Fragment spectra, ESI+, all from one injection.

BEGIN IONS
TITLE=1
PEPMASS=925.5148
81.0695 4 C6H9+
83.0849 2
93.0692 2
95.0851 4 C7H11+
97.1004 2
107.0848 2
109.1003 3
227.1990 17 C14H27O2+
228.2019 7
255.2301 2
263.2346 2
337.2713 100 C21H37O3+
599.4997 2
789.4586 3
END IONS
[M+H]+ of C45H82O15P2; probably DLCL 36:4, CCCCCC=CC=CCCCCCCCCC(=O)OCC(O)COP(=O)(O)OCC(O)COP(=O)(O)OCC(O)COC(=O)CCCCCCCCC=CC=CCCCCC or a near isomer. Likely class: Glycerophospholipids. (p = 0.72). tR 579 s. Energy setting: 27.
Possible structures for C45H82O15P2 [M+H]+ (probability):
DLCL 36:4, CCCCCC=CC=CCCCCCCCCC(=O)OCC(O)COP(=O)(O)OCC(O)COP(=O)(O)OCC(O)COC(=O)CCCCCCCCC=CC=CCCCCC 0.38
something else 0.62

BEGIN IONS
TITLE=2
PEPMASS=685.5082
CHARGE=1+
91.0537 2 C7H7+
133.1004 27 C10H13+
134.1037 8
152.0306 1 C5H7NNaO3+
153.0900 3 C9H13O2+
169.0574 2 C5H10N2NaO3+
171.1004 3 C9H15O3+
183.1726 1 C12H23O+
184.0719 3 C10H11NNaO+
347.2169 1
429.2693 13 C23H38N2NaO4+
538.4554 2
668.4830 5 C39H67NNaO6+
685.5076 100 precursor
END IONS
Ion C39H70N2NaO6+, likely [M+Na]+ of C39H70N2O6; structure open. (p = 0.77). tR 580 s. Energy setting: 27.
Possible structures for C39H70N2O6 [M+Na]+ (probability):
CCCCCC=CCC=CC(CCCCCCC(=O)NC(CCC(N)=O)C(=O)O)OC(=O)CCCCCCCCCCCCCCC (in silico) 0.11
something else 0.89

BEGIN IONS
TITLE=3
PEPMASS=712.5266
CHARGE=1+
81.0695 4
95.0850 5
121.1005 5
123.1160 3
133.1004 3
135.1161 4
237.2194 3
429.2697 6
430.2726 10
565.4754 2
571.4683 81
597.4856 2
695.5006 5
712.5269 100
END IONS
Ion C41H72N2NaO6+, likely [M+Na]+ of C41H72N2O6; structure open. What was isolated is the M+1 isotope of that ion. (p = 0.79) The spectrum may be mixed. tR 582 s. Energy setting: 27.

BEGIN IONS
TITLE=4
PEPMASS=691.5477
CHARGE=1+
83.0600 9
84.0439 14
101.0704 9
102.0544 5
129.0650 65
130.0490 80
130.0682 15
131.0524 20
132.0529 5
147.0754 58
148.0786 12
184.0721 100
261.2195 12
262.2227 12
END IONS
Low-mass fragments fit 147.0754 C5H11N2O3+, 130.0490 C5H8NO3+, 129.0650 C5H9N2O2+, 101.0704 C4H9N2O+, 84.0439 C4H6NO+, 83.0600 C4H7N2+. tR 582 s. Energy setting: 27.

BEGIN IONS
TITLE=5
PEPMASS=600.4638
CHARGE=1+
89.0593 4 C4H9O2+
95.0849 2 C7H11+
133.0851 5 C6H13O3+
149.1315 2 C11H17+
195.1366 4 C12H19O2+
227.1989 9 C14H27O2+
277.2141 4 C18H29O2+
295.2244 2 C18H31O3+
309.2768 7 C20H37O2+
317.2066 5
318.2097 5
319.2221 4
320.2253 5
600.4634 100 precursor
END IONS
Tentatively Polidocanol, CCCCCCCCCCCCOCCOCCOCCOCCOCCOCCOCCOCCOCCO or a related isomer (C30H62O10, [M+NH4]+). (p = 0.62). tR 584 s. Energy setting: 27.
Possible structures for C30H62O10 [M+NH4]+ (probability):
Polidocanol, CCCCCCCCCCCCOCCOCCOCCOCCOCCOCCOCCOCCOCCO 0.62
something else 0.38

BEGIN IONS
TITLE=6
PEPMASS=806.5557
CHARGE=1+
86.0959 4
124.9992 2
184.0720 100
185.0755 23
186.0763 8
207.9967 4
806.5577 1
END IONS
Likely the lipid PC 38:7 (C46H78NO8P, [M+H]+). What was isolated is the M+2 isotope of that ion. (p = 0.77). tR 584 s. Energy setting: 27.

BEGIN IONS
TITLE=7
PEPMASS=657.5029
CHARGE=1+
148.8437 1
206.1888 1
301.2112 1 C18H30NaO2+
319.2216 2 C18H32NaO3+
320.2256 1
321.2379 8 C18H34NaO3+
337.2718 2 C21H37O3+
339.2872 1
375.2481 2 C21H36NaO4+
377.2637 5 C21H38NaO4+
498.4628 2
516.4658 1
621.4429 1
657.5012 100 precursor
END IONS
Ion formula probably C39H70NaO6+. (p = 0.73). tR 585 s. Energy setting: 27.

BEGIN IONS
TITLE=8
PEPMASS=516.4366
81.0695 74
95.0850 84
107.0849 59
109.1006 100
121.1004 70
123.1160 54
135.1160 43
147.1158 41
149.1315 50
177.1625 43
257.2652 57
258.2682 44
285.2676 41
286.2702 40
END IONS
Low-mass fragments fit 149.1315 C11H17+, 147.1158 C11H15+, 135.1160 C10H15+, 123.1160 C9H15+, 121.1004 C9H13+, 109.1006 C8H13+, 107.0849 C8H11+, 95.0850 C7H11+, 81.0695 C6H9+. tR 587 s. Energy setting: 27.

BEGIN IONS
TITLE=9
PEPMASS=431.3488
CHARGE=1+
151.0745 15 C9H11O2+
165.0537 6 C9H9O3+
165.0901 8 C10H13O2+
167.0693 100 C9H11O3+
177.0900 7 C11H13O2+
179.0692 6 C10H11O3+
181.0848 6 C10H13O3+
189.0899 6 C12H13O2+
193.0847 14 C11H13O3+
203.1054 8 C13H15O2+
207.1003 20 C12H15O3+
217.1209 6 C14H17O2+
221.1158 10 C13H17O3+
431.3494 32 precursor
END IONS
Ion C28H47O3+, likely [M+H]+ of C28H46O3; structure open. Likely class: Prenol lipids. (p = 0.76). tR 588 s. Energy setting: 27.
Possible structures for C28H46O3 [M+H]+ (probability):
CC(=CCC1=C(O)C(C)=C(C)C(=O)C1=O)CCCC(C)CCCC(C)CCCC(C)C 0.25
CC1=C(C)C2=C(CCC(C)(CCCC(C)CCCC(C)CCCC(C)C)O2)C(=O)C1=O 0.19
2-hexadecyl-2,7,8-trimethyl-3,4-dihydrochromene-5,6-dione, CCCCCCCCCCCCCCCCC1(C)CCC2=C(O1)C(C)=C(C)C(=O)C2=O 0.03
something else 0.53

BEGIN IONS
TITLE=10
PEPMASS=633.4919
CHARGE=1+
95.0851 1
97.1007 2
109.1006 1
121.1005 3
135.1160 2
208.2045 38 C14H26N+
284.2925 2
308.2925 20 C20H38NO+
337.2713 2
474.4636 100 C32H60NO+
492.4741 91 C32H62NO2+
572.4399 5 C32H63NO5P+
615.4855 1
633.5005 6 precursor
END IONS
Likely the lipid PE-Cer 32:1;O2 (C34H69N2O6P, [M+H]+). (p = 0.74). tR 588 s. Energy setting: 27.

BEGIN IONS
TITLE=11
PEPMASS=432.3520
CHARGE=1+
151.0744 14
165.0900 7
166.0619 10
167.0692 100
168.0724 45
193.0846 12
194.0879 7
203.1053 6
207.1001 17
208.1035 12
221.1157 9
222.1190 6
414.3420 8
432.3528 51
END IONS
No annotation. tR 588 s. Energy setting: 27.

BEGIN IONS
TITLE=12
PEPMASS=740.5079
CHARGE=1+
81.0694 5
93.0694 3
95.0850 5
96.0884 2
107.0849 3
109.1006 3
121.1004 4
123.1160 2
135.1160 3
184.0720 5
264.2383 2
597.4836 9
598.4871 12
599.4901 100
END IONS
Low-mass fragments fit 95.0850 C7H11+, 81.0694 C6H9+. tR 588 s. Energy setting: 27.

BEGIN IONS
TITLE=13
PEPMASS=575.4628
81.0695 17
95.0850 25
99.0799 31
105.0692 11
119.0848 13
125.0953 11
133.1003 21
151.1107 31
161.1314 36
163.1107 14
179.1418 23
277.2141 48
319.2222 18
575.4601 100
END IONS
Tentative formulas, best first: C31H63N2O7+ 0.59. If right, neutral C31H62N2O7, [M+H]+. Assuming C31H63N2O7+: assigned ions: 319.2222 C15H31N2O5+, 277.2141 C18H29O2+, 179.1418 C12H19O+, 163.1107 C11H15O+, 161.1314 C12H17+, 151.1107 C10H15O+, 133.1003 C10H13+, 125.0953 C8H13O+, 119.0848 C9H11+, 105.0692 C8H9+, 99.0799 C6H11O+, 95.0850 C7H11+, 81.0695 C6H9+. tR 589 s. Energy setting: 27.

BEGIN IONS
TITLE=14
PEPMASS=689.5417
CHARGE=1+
83.0600 9 C4H7N2+
84.0440 15 C4H6NO+
101.0704 10 C4H9N2O+
102.0544 6 C4H8NO2+
121.1005 5 C9H13+
129.0651 76 C5H9N2O2+
130.0491 100 C5H8NO3+
135.1160 6 C10H15+
147.0755 69 C5H11N2O3+
243.2090 7 C18H27+
261.2194 28 C18H29O+
327.2295 5 C22H31O2+
390.2612 7 C23H36NO4+
407.2876 11 C23H39N2O4+
END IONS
Ion C41H73N2O6+, likely [M+H]+ of C41H72N2O6; structure open. (p = 0.89). tR 589 s. Energy setting: 27.
Possible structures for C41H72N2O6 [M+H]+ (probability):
CCCCCCCCC=CCCCCCCCC(=O)OC(C)CCCC=CCC=CCCCCCCCC(=O)NC(CCC(N)=O)C(=O)O (in silico) 0.07
CCCCCC=CCC=CC(CCCCCCC(=O)NC(CCC(N)=O)C(=O)O)OC(=O)CCCCCCCC=CCCCCCCCC (in silico) 0.05
something else 0.88

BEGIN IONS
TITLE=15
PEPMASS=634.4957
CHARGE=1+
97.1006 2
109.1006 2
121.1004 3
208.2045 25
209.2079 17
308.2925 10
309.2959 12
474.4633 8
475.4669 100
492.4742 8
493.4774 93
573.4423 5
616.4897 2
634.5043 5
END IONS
The ion is C34H70N2O6P+. What was isolated is the M+1 isotope of that ion. tR 590 s. Energy setting: 27.

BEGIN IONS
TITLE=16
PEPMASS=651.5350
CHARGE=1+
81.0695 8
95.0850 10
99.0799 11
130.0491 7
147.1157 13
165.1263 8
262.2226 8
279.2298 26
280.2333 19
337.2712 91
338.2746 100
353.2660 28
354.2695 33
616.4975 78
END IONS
The ion is C39H72NO6+. What was isolated is the M+1 isotope of that ion. tR 590 s. Energy setting: 27.

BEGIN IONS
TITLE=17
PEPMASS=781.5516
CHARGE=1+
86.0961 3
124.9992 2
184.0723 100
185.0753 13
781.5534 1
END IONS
Likely the lipid PC 36:5 (C44H78NO8P, [M+H]+). What was isolated is the M+1 isotope of that ion. (p = 0.74). tR 591 s. Energy setting: 27.

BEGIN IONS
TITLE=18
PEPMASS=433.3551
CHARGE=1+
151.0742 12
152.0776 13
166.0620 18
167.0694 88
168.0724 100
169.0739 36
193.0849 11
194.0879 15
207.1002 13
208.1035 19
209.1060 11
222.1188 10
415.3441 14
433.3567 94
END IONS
Losses from the precursor: H2O to 415.3441. tR 592 s. Energy setting: 27.

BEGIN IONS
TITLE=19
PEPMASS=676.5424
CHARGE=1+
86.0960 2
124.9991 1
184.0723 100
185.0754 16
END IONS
A weak lead: SM 32:1;O2, C37H75N2O6P, [M+H]+. What was isolated is the M+1 isotope of that ion. (p = 0.62). tR 593 s. Energy setting: 27.

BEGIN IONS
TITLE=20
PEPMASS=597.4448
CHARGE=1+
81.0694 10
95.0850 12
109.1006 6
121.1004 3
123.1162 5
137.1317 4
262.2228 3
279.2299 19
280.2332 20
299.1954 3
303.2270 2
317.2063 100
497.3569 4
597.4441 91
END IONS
Low-mass fragments fit 109.1006 C8H13+, 95.0850 C7H11+, 81.0694 C6H9+. tR 593 s. Energy setting: 27.

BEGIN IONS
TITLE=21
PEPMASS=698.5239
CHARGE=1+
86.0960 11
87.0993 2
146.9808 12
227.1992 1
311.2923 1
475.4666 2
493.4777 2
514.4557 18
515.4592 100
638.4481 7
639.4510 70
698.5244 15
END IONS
Likely the lipid SM 32:1;O2 (C37H75N2O6P, [M+Na]+). What was isolated is the M+1 isotope of that ion. (p = 0.81). tR 595 s. Energy setting: 27.

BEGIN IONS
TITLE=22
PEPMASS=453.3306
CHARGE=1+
173.5025 1
187.0352 100 C9H8NaO3+
453.3306 18 precursor
END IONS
The ion is C28H46NaO3+. This ion alone may not settle the call. (p = 0.93). tR 595 s. Energy setting: 27.

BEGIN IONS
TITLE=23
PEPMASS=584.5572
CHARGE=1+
89.0592 1
133.0852 1
256.2615 4 C16H34NO+
283.2612 1 C18H35O2+
284.2926 13 C18H38NO+
293.2081 1
312.3240 2 C20H42NO+
566.5471 2 C36H72NO3+
584.5571 100 precursor
END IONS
Likely the lipid Cer 36:0;O3 (C36H73NO4, [M+H]+). (p = 0.74). tR 596 s. Energy setting: 27.

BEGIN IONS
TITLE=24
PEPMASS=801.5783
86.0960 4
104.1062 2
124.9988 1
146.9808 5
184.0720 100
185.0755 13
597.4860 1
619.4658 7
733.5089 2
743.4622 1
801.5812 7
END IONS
Ion formula probably C44H83NO9P+. What was isolated is the M+1 isotope of that ion. (p = 0.72). tR 596 s. Energy setting: 27.

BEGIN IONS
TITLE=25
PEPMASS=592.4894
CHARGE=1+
81.0695 20 C6H9+
95.0850 23 C7H11+
99.0799 20 C6H11O+
125.0953 31 C8H13O+
133.1004 19 C10H13+
135.1160 20 C10H15+
139.1109 18 C9H15O+
151.1107 23 C10H15O+
161.1314 30 C12H17+
179.1418 18 C12H19O+
189.1109 31 C9H17O4+
195.1366 29 C12H19O2+
277.2142 100 C18H29O2+
295.2246 28 C18H31O3+
END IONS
Ion formula probably C36H66NO5+. (p = 0.69). tR 597 s. Energy setting: 27.

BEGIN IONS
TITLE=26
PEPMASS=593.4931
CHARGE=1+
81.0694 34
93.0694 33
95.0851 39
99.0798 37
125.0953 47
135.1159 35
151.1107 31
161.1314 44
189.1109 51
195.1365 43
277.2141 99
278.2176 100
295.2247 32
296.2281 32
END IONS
Tentative formulas, best first: C32H69N2O5S+ 0.15. Low-mass fragments fit 161.1314 C12H17+, 135.1159 C10H15+, 95.0851 C7H11+, 93.0694 C7H9+, 81.0694 C6H9+. tR 597 s. Energy setting: 27.

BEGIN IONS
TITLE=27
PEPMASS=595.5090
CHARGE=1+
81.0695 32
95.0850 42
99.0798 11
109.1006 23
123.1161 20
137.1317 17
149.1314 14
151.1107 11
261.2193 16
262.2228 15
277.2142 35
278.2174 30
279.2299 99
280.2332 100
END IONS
Low-mass fragments fit 149.1314 C11H17+, 137.1317 C10H17+, 123.1161 C9H15+, 109.1006 C8H13+, 95.0850 C7H11+, 81.0695 C6H9+. tR 600 s. Energy setting: 27.

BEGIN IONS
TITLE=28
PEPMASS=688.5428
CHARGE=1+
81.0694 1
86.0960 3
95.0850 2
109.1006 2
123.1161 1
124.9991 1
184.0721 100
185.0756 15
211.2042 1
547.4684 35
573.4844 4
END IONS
A weak lead: SM 33:2;O2, C38H75N2O6P, [M+H]+. What was isolated is the M+1 isotope of that ion. (p = 0.69). tR 604 s. Energy setting: 27.

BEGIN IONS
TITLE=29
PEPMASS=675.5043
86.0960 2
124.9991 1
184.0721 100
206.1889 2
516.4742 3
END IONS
Tentative formulas, best first: C36H72N2O7P+ 0.19. The spectrum may be mixed. tR 605 s. Energy setting: 27.

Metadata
Organism: Helicoverpa armigera
Instrument: Thermo Fusion Tribrid Orbitrap
Time: late response (48 h)
Treatment: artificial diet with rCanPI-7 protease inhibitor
Medium: artificial diet
Method: positive mode
Material: whole larvae
This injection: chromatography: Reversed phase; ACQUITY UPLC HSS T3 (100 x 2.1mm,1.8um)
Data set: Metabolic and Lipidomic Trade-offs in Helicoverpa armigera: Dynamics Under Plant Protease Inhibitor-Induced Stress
